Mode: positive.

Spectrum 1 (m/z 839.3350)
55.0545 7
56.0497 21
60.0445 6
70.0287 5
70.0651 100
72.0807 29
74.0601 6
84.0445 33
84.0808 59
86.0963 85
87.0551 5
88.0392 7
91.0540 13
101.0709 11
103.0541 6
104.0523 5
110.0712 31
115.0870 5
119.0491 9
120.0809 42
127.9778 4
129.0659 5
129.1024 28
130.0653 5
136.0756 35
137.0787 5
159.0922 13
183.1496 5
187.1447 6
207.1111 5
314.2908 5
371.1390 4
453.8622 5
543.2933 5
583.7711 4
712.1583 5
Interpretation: By mass alone: 159.0922 C10H11N2+, 136.0756 C8H10NO+, 130.0653 C9H8N+, 129.1024 C6H13N2O+, 120.0809 C8H10N+, 110.0712 C5H8N3+, 103.0541 C8H7+, 101.0709 C4H9N2O+, 91.0540 C7H7+, 88.0392 C3H6NO2+, 87.0551 C3H7N2O+, 86.0963 C5H12N+, 84.0808 C5H10N+, 84.0445 C4H6NO+, 74.0601 C3H8NO+, 72.0807 C4H10N+, 70.0651 C4H8N+, 70.0287 C3H4NO+, 60.0445 C2H6NO+, 56.0497 C3H6N+, 55.0545 C4H7+. Often a marker: 136.0756 (tyrosine immonium), 120.0809 (phenylalanine immonium), 110.0712 (histidine immonium); isomers are possible. Formula: undetermined. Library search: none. Eluted at 358 s.

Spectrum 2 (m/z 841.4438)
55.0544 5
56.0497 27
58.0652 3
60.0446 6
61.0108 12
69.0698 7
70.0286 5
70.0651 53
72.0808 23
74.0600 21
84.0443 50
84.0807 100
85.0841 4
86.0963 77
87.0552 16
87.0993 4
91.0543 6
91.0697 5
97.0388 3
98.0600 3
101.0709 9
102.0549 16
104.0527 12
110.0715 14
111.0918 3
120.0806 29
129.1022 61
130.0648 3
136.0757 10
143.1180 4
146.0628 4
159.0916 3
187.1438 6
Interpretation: By mass alone: 136.0757 C8H10NO+, 129.1022 C6H13N2O+, 120.0806 C8H10N+, 110.0715 C5H8N3+, 102.0549 C4H8NO2+, 101.0709 C4H9N2O+, 91.0543 C7H7+, 87.0552 C3H7N2O+, 86.0963 C5H12N+, 84.0807 C5H10N+, 84.0443 C4H6NO+, 74.0600 C3H8NO+, 72.0808 C4H10N+, 70.0651 C4H8N+, 70.0286 C3H4NO+, 69.0698 C5H9+, 60.0446 C2H6NO+, 56.0497 C3H6N+. Often a marker: 120.0806 (phenylalanine immonium), 86.0963 (leucine or isoleucine immonium), 84.0807 (lysine or pipecolate immonium); isomers are possible. Formula: undetermined. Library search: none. Eluted at 359 s.

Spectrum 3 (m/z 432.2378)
69.0335 8 C4H5O+
83.0490 4
91.0702 5
93.0697 12 C7H9+
105.0699 100 C8H9+
121.0646 26 C8H9O+
147.0651 5 C6H11O4+
267.1216 3
387.1784 4 C22H27O6+ loss of C2H7N
Interpretation: Ion formula probably C24H34NO6+. Eluted at 359 s.

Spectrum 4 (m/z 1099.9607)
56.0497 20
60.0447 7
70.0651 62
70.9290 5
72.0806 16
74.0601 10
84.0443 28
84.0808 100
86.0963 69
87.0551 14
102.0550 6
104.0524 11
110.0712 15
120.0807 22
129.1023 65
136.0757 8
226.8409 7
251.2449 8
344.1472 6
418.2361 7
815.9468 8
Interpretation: By mass alone: 136.0757 C8H10NO+, 129.1023 C6H13N2O+, 120.0807 C8H10N+, 110.0712 C5H8N3+, 102.0550 C4H8NO2+, 87.0551 C3H7N2O+, 86.0963 C5H12N+, 84.0808 C5H10N+, 84.0443 C4H6NO+, 74.0601 C3H8NO+, 72.0806 C4H10N+, 70.0651 C4H8N+, 60.0447 C2H6NO+, 56.0497 C3H6N+. Often a marker: 120.0807 (phenylalanine immonium), 86.0963 (leucine or isoleucine immonium), 84.0808 (lysine or pipecolate immonium); isomers are possible. Formula: undetermined. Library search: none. Eluted at 359 s.

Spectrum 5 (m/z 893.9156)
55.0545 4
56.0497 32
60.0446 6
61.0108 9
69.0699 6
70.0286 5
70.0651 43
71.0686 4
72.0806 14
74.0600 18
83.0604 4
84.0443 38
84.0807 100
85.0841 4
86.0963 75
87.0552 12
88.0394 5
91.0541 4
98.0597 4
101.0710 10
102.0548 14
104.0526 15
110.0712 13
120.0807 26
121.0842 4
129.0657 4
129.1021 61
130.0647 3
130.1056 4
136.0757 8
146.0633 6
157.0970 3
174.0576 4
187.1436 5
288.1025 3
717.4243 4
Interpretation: By mass alone: 136.0757 C8H10NO+, 129.1021 C6H13N2O+, 120.0807 C8H10N+, 110.0712 C5H8N3+, 102.0548 C4H8NO2+, 101.0710 C4H9N2O+, 87.0552 C3H7N2O+, 86.0963 C5H12N+, 84.0807 C5H10N+, 84.0443 C4H6NO+, 74.0600 C3H8NO+, 72.0806 C4H10N+, 70.0651 C4H8N+, 69.0699 C5H9+, 60.0446 C2H6NO+, 56.0497 C3H6N+. Often a marker: 120.0807 (phenylalanine immonium), 86.0963 (leucine or isoleucine immonium), 84.0807 (lysine or pipecolate immonium); isomers are possible. Formula: undetermined. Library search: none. Eluted at 361 s.

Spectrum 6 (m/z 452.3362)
81.0700 11 C6H9+
91.0687 8
93.0698 7 C7H9+
95.0857 8 C7H11+
105.0698 10 C8H9+
107.0852 9 C8H11+
145.1012 13 C11H13+
157.1014 9 C12H13+
211.1476 7 C16H19+
225.1624 8
237.1641 8 C18H21+
252.1871 8
308.2376 6
353.2466 100 C24H33O2+ loss of C2H13NO3
371.2569 37 C24H35O3+ loss of C2H11NO2
452.3323 11 C26H46NO5+ (precursor)
Interpretation: Ion formula probably C26H46NO5+. Class: Steroids and steroid derivatives. Eluted at 362 s.

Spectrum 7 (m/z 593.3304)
120.0810 4
124.0757 22 C7H10NO+
136.0757 4
138.0912 8 C8H12NO+
164.0706 4
180.1017 100 C10H14NO2+
188.0707 4 C11H10NO2+
303.1701 53 C17H23N2O3+
343.1637 5 C19H23N2O4+
344.1727 6
468.2491 6 C26H34N3O5+ loss of C7H11NO
Interpretation: [M+H]+ of C33H44N4O6, probably Urobilinogen, CCC1=C(C)C(Cc2[nH]c(Cc3[nH]c(CC4NC(=O)C(C)=C4CC)c(C)c3CCC(=O)O)c(CCC(=O)O)c2C)NC1=O. Class: Tetrapyrroles and derivatives. Eluted at 362 s.
Candidates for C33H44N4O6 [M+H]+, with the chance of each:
- Urobilinogen, CCC1=C(C)C(Cc2[nH]c(Cc3[nH]c(CC4NC(=O)C(C)=C4CC)c(C)c3CCC(=O)O)c(CCC(=O)O)c2C)NC1=O, p=71%
- CCC1=C(C)C(Cc2[nH]c(Cc3[nH]c(CC4NC(=O)C(CC)=C4C)c(C)c3CCC(=O)O)c(CCC(=O)O)c2C)NC1=O, p=6%
- something else, p=23%

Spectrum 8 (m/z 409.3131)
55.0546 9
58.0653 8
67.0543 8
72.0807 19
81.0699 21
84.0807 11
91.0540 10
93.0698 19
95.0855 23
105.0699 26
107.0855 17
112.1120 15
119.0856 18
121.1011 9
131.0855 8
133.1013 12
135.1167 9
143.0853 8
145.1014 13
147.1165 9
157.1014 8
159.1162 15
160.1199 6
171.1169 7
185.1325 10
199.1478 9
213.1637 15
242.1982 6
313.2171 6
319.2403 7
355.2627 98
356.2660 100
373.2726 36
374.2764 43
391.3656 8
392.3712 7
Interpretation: Composition C24H42NO4+; not identified further. Class: Steroids and steroid derivatives. What was isolated is the M+1 isotope of that ion. Eluted at 362 s.

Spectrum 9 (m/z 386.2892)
55.0544 14 C4H7+
60.0810 17 C3H10N+
67.0543 29 C5H7+
69.0699 6 C5H9+
79.0541 3
81.0697 32 C6H9+
83.0855 21 C6H11+
85.0283 15 C4H5O2+
91.0705 5
95.0854 86 C7H11+
97.1013 8 C7H13+
109.1012 48 C8H13+
123.1170 8 C9H15+
144.1023 6 C7H14NO2+
165.1638 7 C12H21+
166.9969 3
183.1738 16 C12H23O+
327.2148 3
386.2890 100 C21H40NO5+ (precursor)
Interpretation: Composition C21H40NO5+; not identified further. Class: Fatty Acyls. Eluted at 363 s.

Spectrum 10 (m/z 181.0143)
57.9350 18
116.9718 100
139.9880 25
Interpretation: Reads as inorganic or metal-containing ion. Eluted at 364 s.

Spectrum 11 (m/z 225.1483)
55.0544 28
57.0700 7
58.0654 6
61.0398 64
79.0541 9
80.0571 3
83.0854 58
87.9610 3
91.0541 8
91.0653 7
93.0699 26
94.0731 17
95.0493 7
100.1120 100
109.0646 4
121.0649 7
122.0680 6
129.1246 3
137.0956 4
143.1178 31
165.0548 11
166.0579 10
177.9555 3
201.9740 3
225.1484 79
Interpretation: Ion formula probably C13H21O3+. This scan alone may not settle the call. Eluted at 364 s.

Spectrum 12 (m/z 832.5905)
81.0697 4
93.0698 4
95.0855 5 C7H11+
101.0599 4
105.0697 5 C8H9+
107.0852 5 C8H11+
109.1012 3
119.0854 6 C9H11+
123.0802 3
131.0852 4 C10H11+
133.1011 3
145.1011 6 C11H13+
157.1007 4
159.1167 8 C12H15+
171.1168 4
183.1165 4
185.1321 4 C14H17+
197.1323 5 C15H17+
199.1477 4
211.1479 6 C16H19+
229.1589 3
259.1687 3
265.1943 3
335.2368 15 C24H31O+
353.2466 31 C24H33O2+
355.2617 3
371.2573 100 C24H35O3+
372.2601 8
373.2723 10 C24H37O3+
389.2672 6 C24H37O4+
424.3049 63 C24H42NO5+
425.3069 7
Interpretation: Ion formula probably C48H82NO10+. Eluted at 365 s.

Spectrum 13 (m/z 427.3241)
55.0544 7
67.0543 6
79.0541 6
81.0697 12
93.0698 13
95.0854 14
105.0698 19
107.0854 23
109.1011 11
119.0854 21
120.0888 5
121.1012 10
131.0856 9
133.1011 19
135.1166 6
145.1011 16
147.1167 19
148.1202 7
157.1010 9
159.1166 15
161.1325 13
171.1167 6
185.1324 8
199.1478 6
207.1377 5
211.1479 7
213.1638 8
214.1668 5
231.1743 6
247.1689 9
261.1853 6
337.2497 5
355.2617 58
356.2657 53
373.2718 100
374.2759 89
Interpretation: Composition C24H44NO5+; not identified further. What was isolated is the M+1 isotope of that ion. Eluted at 365 s.

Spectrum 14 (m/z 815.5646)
67.0544 6 C5H7+
70.0651 7
79.0542 7 C6H7+
81.0698 6 C6H9+
84.0806 5
86.0963 6
93.0697 9 C7H9+
95.0856 7 C7H11+
101.0596 5 C5H9O2+
105.0698 13 C8H9+
107.0853 20 C8H11+
109.1011 8 C8H13+
119.0855 17 C9H11+
121.1009 7 C9H13+
131.0857 9 C10H11+
133.1010 14 C10H13+
135.1167 7 C10H15+
145.1005 16 C11H13+
147.1169 16 C11H15+
157.1010 6 C12H13+
159.1166 13 C12H15+
161.1319 8 C12H17+
171.1167 7 C13H15+
184.0732 6
185.1322 11 C14H17+
199.1481 9 C15H19+
211.1478 9 C16H19+
213.1631 7 C16H21+
227.1421 6 C16H19O+
247.1695 6 C16H23O2+
259.1680 7 C17H23O2+
335.2391 5
353.2473 19 C24H33O2+
355.2625 42 C24H35O2+
371.2569 51 C24H35O3+
373.2730 100 C24H37O3+
Interpretation: Ion formula probably C48H79O10+. Another ion of the same compound would help confirm this. Eluted at 366 s.

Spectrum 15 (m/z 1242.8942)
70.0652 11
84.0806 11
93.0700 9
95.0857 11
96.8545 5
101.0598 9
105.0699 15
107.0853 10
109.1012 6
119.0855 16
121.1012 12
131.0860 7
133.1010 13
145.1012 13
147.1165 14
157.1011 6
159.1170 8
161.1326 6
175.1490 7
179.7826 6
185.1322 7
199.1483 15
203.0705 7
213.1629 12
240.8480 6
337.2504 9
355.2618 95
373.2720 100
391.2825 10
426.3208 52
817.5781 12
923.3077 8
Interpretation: By mass alone: 161.1326 C12H17+, 159.1170 C12H15+, 157.1011 C12H13+, 147.1165 C11H15+, 145.1012 C11H13+, 133.1010 C10H13+, 131.0860 C10H11+, 121.1012 C9H13+, 119.0855 C9H11+, 109.1012 C8H13+, 107.0853 C8H11+, 105.0699 C8H9+, 101.0598 C5H9O2+, 95.0857 C7H11+, 93.0700 C7H9+, 84.0806 C5H10N+, 70.0652 C4H8N+. Formula: undetermined. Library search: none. Eluted at 367 s.

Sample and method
Source: Mus musculus
Mass spectrometer: Q Exactive
Material: ileum
Extract: 70% methanol
Data set: BAAT knockout mouse metabolome
Keywords: Mouse, bile acid, BAAT
Repository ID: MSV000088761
